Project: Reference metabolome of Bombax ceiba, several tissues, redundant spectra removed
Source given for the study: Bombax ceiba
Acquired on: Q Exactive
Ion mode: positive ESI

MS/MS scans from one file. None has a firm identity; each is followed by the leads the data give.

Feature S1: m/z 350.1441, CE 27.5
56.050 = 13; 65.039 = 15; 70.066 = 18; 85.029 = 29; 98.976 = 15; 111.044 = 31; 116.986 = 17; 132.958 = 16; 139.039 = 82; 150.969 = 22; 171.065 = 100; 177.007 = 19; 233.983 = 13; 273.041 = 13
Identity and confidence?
C14H24NO9+; most likely C14H20O9 as [M+NH4]+. No structure assigned. Estimated probability 0.83.
Structure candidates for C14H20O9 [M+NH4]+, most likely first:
  Koaburaside, COc1cc(OC2OC(CO)C(O)C(O)C2O)cc(OC)c1O, p=30%
  COc1cc(OC2OC(CO)C(O)C(O)C2O)cc(O)c1OC, p=9%
  COc1ccc(O)c(OC2OC(CO)C(O)C(O)C2O)c1OC, p=7%
  something else, p=54%
Peak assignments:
  171.065: C8H11O4+ (C6H13NO5 lost)
  139.039: C7H7O3+
  111.044: C6H7O2+
  85.029: C4H5O2+
  65.039: C5H5+

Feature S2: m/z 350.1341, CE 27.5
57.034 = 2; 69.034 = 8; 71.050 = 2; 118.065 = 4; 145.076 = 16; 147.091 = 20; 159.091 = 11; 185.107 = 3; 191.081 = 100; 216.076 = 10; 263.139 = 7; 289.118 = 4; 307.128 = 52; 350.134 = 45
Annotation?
C16H20N3O6+; most likely C16H19N3O6 as [M+H]+. No structure assigned. Estimated probability 0.76.
Peak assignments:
  350.134: C16H20N3O6+ (precursor)
  307.128: C15H19N2O5+ (HNCO lost)
  263.139: C14H19N2O3+ (C2HNO3 lost)
  216.076: C11H10N3O2+ (C5H10O4 lost)
  191.081: C10H11N2O2+ (C6H9NO4 lost)
  159.091: C10H11N2+ (C6H9NO6 lost)
  147.091: C9H11N2+
  145.076: C9H9N2+
  118.065: C8H8N+
  69.034: C4H5O+

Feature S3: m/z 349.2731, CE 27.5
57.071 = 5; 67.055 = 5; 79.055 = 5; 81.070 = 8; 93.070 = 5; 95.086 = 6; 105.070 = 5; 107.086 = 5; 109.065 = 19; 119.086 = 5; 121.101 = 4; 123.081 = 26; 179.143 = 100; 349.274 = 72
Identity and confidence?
[M+H]+ of C22H36O3; a weak lead is 12,15-Epoxy-13,14-dimethyleicosa-10,12,14-trienoic acid, CCCCCc1oc(C=CCCCCCCCCC(=O)O)c(C)c1C or something close to it. Likely class: Fatty Acyls. Estimated probability 0.55.
Structure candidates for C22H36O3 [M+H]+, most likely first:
  12,15-Epoxy-13,14-dimethyleicosa-10,12,14-trienoic acid, CCCCCc1oc(C=CCCCCCCCCC(=O)O)c(C)c1C, p=55%
  something else, p=45%
Peak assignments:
  349.274: C22H37O3+ (precursor)
  179.143: C12H19O+ (C10H18O2 lost)
  123.081: C8H11O+
  121.101: C9H13+
  119.086: C9H11+
  109.065: C7H9O+
  107.086: C8H11+
  105.070: C8H9+
  95.086: C7H11+
  93.070: C7H9+
  81.070: C6H9+
  79.055: C6H7+
  67.055: C5H7+
  57.071: C4H9+

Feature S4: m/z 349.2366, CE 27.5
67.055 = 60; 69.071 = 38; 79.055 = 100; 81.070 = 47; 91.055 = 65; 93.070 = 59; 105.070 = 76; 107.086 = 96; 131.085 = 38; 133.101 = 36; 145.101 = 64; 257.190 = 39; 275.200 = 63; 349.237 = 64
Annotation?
A weak lead: MG 18:4;O, C21H34O5, [M+H-H2O]+. Estimated probability 0.57.
Peak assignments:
  349.237: C21H33O4+ (precursor)
  275.200: C18H27O2+ (C3H6O2 lost)
  257.190: C18H25O+ (C3H8O3 lost)
  145.101: C11H13+
  133.101: C10H13+
  131.085: C10H11+
  107.086: C8H11+
  105.070: C8H9+
  93.070: C7H9+
  91.055: C7H7+
  81.070: C6H9+
  79.055: C6H7+
  69.071: C5H9+
  67.055: C5H7+

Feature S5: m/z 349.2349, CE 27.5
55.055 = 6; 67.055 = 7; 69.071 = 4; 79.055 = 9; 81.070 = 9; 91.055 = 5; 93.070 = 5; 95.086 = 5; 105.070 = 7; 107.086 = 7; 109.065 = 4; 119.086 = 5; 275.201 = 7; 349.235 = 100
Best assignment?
Small ions: 119.086 C9H11+, 109.065 C7H9O+, 107.086 C8H11+, 105.070 C8H9+, 95.086 C7H11+, 93.070 C7H9+, 91.055 C7H7+, 81.070 C6H9+, 79.055 C6H7+, 67.055 C5H7+. Possible markers: 91.055 (benzyl or tropylium).

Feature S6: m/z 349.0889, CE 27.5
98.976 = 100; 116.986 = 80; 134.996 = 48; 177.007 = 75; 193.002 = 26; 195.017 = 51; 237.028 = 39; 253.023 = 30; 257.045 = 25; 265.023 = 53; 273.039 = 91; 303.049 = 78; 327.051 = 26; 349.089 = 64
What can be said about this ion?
No annotation.

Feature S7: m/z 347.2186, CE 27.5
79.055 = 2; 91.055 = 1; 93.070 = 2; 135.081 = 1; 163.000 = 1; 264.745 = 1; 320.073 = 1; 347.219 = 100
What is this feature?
Best ion formula, uncertain: C19H32NaO4+. Estimated probability 0.66.
Peak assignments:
  347.219: C19H32NaO4+ (precursor)
  163.000: C6H4NaO4+ (C13H28 lost)
  135.081: C9H11O+
  93.070: C7H9+
  91.055: C7H7+
  79.055: C6H7+

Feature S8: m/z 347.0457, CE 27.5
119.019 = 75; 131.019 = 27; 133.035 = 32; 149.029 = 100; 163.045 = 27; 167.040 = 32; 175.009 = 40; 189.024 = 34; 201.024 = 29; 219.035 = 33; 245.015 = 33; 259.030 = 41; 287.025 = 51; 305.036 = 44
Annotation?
Losses from the precursor: C2H2O to 305.036, C2H4O2 to 287.025.

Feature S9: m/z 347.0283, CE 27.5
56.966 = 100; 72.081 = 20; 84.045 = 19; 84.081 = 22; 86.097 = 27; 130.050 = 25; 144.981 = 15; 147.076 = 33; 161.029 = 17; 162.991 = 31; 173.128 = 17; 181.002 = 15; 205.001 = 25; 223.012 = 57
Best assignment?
Small ions: 130.050 C5H8NO3+, 86.097 C5H12N+, 84.081 C5H10N+, 84.045 C4H6NO+. Possible markers: 86.097 (leucine or isoleucine immonium), 84.081 (lysine or pipecolate immonium), 84.045 (glutamate or glutamine fragment).

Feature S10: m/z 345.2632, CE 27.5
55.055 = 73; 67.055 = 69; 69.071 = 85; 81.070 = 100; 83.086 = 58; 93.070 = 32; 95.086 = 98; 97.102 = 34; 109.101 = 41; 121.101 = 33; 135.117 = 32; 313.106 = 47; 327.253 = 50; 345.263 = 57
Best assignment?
A weak lead: MG 16:1;O, C19H36O5, [M+H]+. Estimated probability 0.64.
Peak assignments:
  345.263: C19H37O5+ (precursor)
  327.253: C19H35O4+ (H2O lost)
  135.117: C10H15+
  121.101: C9H13+
  109.101: C8H13+
  97.102: C7H13+
  95.086: C7H11+
  93.070: C7H9+
  83.086: C6H11+
  81.070: C6H9+
  69.071: C5H9+
  67.055: C5H7+
  55.055: C4H7+

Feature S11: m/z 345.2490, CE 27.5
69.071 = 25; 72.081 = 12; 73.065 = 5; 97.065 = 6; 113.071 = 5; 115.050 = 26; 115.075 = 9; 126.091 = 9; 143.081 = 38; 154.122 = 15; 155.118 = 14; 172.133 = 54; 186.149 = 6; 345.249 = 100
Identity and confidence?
C16H33N4O4+; most likely C16H32N4O4 as [M+H]+. No structure assigned. Estimated probability 0.76.
Structure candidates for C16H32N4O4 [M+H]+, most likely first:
  CC(N)C(CCCCCC(=O)O)NCCCCC(NC=O)C(N)=O, p=21%
  something else, p=79%
Peak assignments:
  345.249: C16H33N4O4+ (precursor)
  186.149: C10H20NO2+ (C6H13N3O2 lost)
  172.133: C9H18NO2+ (C7H15N3O2 lost)
  155.118: C8H15N2O+ (C8H18N2O3 lost)
  154.122: C9H16NO+ (C7H17N3O3 lost)
  143.081: C6H11N2O2+
  126.091: C7H12NO+
  115.075: C6H11O2+
  115.050: C4H7N2O2+
  113.071: C5H9N2O+
  97.065: C6H9O+
  73.065: C4H9O+
  72.081: C4H10N+
  69.071: C5H9+

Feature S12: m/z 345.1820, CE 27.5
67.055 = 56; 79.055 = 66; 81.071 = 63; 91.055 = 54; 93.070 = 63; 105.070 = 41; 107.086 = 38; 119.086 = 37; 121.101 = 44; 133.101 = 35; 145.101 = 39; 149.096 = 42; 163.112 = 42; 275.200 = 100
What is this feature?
Small ions: 163.112 C11H15O+, 149.096 C10H13O+, 145.101 C11H13+, 133.101 C10H13+, 121.101 C9H13+, 119.086 C9H11+, 107.086 C8H11+, 105.070 C8H9+, 93.070 C7H9+, 91.055 C7H7+, 79.055 C6H7+, 67.055 C5H7+. Possible markers: 91.055 (benzyl or tropylium).

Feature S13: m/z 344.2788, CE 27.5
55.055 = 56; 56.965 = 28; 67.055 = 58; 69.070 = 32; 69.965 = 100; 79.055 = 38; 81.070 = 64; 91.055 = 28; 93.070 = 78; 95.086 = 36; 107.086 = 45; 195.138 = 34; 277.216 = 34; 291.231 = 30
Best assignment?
Ion formula C19H38NO4+; adduct and structure open. Estimated probability 0.98.
Peak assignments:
  277.216: C18H29O2+ (CH9NO2 lost)
  107.086: C8H11+
  95.086: C7H11+
  93.070: C7H9+
  91.055: C7H7+
  81.070: C6H9+
  79.055: C6H7+
  69.070: C5H9+
  67.055: C5H7+
  55.055: C4H7+

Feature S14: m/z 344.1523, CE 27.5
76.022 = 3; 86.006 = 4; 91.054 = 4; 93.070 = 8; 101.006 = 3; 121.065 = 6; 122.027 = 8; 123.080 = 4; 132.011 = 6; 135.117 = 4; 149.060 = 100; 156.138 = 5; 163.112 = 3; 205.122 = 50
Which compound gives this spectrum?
Best ion formula, uncertain: C16H26NO5S+. Estimated probability 0.59.
Peak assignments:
  205.122: C13H17O2+ (C3H9NO3S lost)
  156.138: C9H18NO+ (C7H8O4S lost)
  149.060: C9H9O2+ (C7H17NO3S lost)
  132.011: C4H6NO2S+
  122.027: C3H8NO2S+
  121.065: C8H9O+
  93.070: C7H9+

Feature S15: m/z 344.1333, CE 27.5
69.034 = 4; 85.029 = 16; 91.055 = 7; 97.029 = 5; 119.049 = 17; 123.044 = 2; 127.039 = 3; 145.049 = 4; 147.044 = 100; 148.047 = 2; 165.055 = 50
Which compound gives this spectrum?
[M+NH4]+ of C15H18O8; a weak lead is Coumaroyl Hexoside, O=C(C=Cc1ccc(O)cc1)OC1OC(CO)C(O)C(O)C1O or something close to it. Estimated probability 0.55.
Structure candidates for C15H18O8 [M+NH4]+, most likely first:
  Coumaroyl Hexoside, O=C(C=Cc1ccc(O)cc1)OC1OC(CO)C(O)C(O)C1O, p=55%
  O=C(C=Cc1ccccc1O)OC1OC(CO)C(O)C(O)C1O, p=5%
  O=C(C=Cc1ccc(O)cc1)OCC1OC(O)C(O)C(O)C1O, p=4%
  O=C(O)C=Cc1ccc(OC2OC(CO)C(O)C(O)C2O)cc1, p=4%
  something else, p=32%
Peak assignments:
  165.055: C9H9O3+ (C6H13NO5 lost)
  147.044: C9H7O2+ (C6H15NO6 lost)
  119.049: C8H7O+
  97.029: C5H5O2+
  91.055: C7H7+
  85.029: C4H5O2+
